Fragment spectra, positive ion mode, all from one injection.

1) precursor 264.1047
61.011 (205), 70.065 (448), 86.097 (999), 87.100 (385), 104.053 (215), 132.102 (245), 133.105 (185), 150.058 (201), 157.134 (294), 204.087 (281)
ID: By mass alone: 132.102 C6H14NO2+, 86.097 C5H12N+, 70.065 C4H8N+. Formula: undetermined. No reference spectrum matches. Retention 51 s.

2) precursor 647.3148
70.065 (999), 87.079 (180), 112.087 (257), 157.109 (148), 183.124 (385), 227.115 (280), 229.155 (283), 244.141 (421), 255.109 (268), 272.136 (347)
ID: By mass alone: 112.087 C5H10N3+, 70.065 C4H8N+. Formula: undetermined. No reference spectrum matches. Retention 64 s.

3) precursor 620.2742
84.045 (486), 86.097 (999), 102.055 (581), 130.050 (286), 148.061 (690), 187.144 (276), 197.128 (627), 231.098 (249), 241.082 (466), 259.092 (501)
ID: By mass alone: 148.061 C5H10NO4+, 130.050 C5H8NO3+, 102.055 C4H8NO2+, 86.097 C5H12N+, 84.045 C4H6NO+. Formula: undetermined. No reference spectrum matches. Retention 66 s.

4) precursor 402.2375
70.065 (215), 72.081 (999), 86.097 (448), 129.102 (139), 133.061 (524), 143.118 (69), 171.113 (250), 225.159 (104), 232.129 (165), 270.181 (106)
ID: Tentative formulas, best first: C22H32N3O4+ (score 0.52, explains 97%). Top candidate: [M+H]+ of C22H31N3O4. Under C22H32N3O4+: peaks explained: 270.181 C13H24N3O3+, 232.129 C9H18N3O4+, 225.159 C12H21N2O2+, 171.113 C8H15N2O2+, 143.118 C7H15N2O+, 133.061 C4H9N2O3+, 129.102 C6H13N2O+, 86.097 C5H12N+, 72.081 C4H10N+, 70.065 C4H8N+. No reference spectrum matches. Retention 76 s.

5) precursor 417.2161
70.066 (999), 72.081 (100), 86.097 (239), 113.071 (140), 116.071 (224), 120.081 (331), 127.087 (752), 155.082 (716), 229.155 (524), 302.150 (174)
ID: By mass alone: 155.082 C7H11N2O2+, 127.087 C6H11N2O+, 120.081 C8H10N+, 116.071 C5H10NO2+, 113.071 C5H9N2O+, 86.097 C5H12N+, 72.081 C4H10N+, 70.066 C4H8N+. Formula: undetermined. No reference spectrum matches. Retention 233 s.

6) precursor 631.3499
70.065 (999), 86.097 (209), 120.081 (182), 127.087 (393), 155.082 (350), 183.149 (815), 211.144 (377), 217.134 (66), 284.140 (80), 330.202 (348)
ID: By mass alone: 155.082 C7H11N2O2+, 127.087 C6H11N2O+, 120.081 C8H10N+, 86.097 C5H12N+, 70.065 C4H8N+. Formula: undetermined. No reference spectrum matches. Retention 300 s.

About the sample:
Organism: Bacteroides thetaiotaomicron
Acquired on: Q Exactive
Preparation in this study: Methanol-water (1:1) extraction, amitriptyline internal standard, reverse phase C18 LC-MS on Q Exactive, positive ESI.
Run details: medium: diluted BHI; dose: 50 uL; method: C18 reverse phase, positive ESI, Q Exactive; material: culture supernatant; setting: anaerobic; extract: methanol-water (1:1); time: 0 h; treatment: IQ; strain: VPI-5482
Project: Bacteroides thetaiotaomicron
